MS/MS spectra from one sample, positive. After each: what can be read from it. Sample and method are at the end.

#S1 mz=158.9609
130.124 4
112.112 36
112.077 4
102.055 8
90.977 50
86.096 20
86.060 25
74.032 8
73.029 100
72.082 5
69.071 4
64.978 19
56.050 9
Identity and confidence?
Formula: undetermined. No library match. Retention 387 s.

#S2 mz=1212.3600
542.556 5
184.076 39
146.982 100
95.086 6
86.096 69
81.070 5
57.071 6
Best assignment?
By mass alone: 95.086 C7H11+, 86.096 C5H12N+, 81.070 C6H9+, 57.071 C4H9+. Formula: undetermined. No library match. Retention 443 s.

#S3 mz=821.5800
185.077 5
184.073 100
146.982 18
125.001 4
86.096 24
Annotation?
Tentatively the lipid PC 38:7 (C46H78NO8P, [M+NH4]+). This ion alone may not settle the call. Retention 371 s.
Assigned peaks: 86.096: C5H12N+; 184.073: C5H15NO4P+

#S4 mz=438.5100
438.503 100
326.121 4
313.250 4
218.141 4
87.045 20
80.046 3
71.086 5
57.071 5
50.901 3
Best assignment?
By mass alone: 87.045 C4H7O2+, 71.086 C5H11+, 57.071 C4H9+. Formula: undetermined. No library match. Retention 368 s.

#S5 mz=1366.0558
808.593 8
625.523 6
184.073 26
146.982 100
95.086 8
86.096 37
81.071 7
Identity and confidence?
By mass alone: 95.086 C7H11+, 86.096 C5H12N+, 81.071 C6H9+. Formula: undetermined. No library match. Retention 366 s.

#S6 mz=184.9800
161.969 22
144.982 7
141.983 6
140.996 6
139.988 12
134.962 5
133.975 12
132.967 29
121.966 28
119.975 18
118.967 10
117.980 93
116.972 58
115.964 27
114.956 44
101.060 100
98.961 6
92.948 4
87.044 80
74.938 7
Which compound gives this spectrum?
Likely inorganic or metal-containing ion. Retention 386 s.

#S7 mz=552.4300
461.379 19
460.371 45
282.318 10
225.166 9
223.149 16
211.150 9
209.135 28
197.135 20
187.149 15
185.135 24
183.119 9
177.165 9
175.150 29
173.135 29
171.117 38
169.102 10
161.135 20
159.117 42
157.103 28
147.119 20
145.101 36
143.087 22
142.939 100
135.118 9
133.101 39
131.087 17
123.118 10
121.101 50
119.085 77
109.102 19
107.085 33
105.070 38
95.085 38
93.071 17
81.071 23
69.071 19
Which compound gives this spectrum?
By mass alone: 171.117 C13H15+, 169.102 C13H13+, 159.117 C12H15+, 145.101 C11H13+, 133.101 C10H13+, 123.118 C9H15+, 121.101 C9H13+, 119.085 C9H11+, 109.102 C8H13+, 107.085 C8H11+, 105.070 C8H9+, 95.085 C7H11+, 93.071 C7H9+, 81.071 C6H9+, 69.071 C5H9+. Formula: undetermined. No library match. Retention 401 s.

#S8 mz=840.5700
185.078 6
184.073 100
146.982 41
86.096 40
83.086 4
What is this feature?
Ion formula probably C44H84NNaO10P+. This ion alone may not settle the call. Retention 377 s.
Assigned peaks: 83.086: C6H11+; 86.096: C5H12N+; 146.982: C2H5NaO4P+

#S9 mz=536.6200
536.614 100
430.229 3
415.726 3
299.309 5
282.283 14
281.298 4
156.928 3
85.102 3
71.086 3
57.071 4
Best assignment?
By mass alone: 85.102 C6H13+, 71.086 C5H11+, 57.071 C4H9+. Formula: undetermined. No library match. Retention 373 s.

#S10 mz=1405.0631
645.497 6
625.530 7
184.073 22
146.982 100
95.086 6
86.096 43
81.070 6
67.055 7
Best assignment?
By mass alone: 95.086 C7H11+, 86.096 C5H12N+, 81.070 C6H9+, 67.055 C5H7+. Formula: undetermined. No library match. Retention 366 s.

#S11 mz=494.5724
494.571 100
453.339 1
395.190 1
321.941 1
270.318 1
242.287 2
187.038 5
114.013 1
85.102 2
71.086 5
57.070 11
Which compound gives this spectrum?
By mass alone: 85.102 C6H13+, 71.086 C5H11+, 57.070 C4H9+. Formula: undetermined. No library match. Retention 445 s.

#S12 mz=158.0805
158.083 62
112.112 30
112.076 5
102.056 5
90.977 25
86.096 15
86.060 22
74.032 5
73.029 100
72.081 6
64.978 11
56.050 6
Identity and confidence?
Tentative formulas, best first: C7H12NO3+ (score 0.81, explains 60%). The first would be C7H11NO3 as [M+H]+. If C7H12NO3+: fragment formulas: 112.076 C6H10NO+, 102.056 C4H8NO2+, 86.096 C5H12N+, 86.060 C4H8NO+, 73.029 C3H5O2+, 72.081 C4H10N+, 56.050 C3H6N+. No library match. Retention 375 s.

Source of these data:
Organism or sample type: Homo sapiens
Acquired on: Q Exactive
Preparation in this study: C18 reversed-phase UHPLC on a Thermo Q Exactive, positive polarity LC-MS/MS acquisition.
Method: C18 RP-UHPLC, positive mode, Q Exactive
Material: blood plasma
Dataset: ONR HumanStudy
Accession: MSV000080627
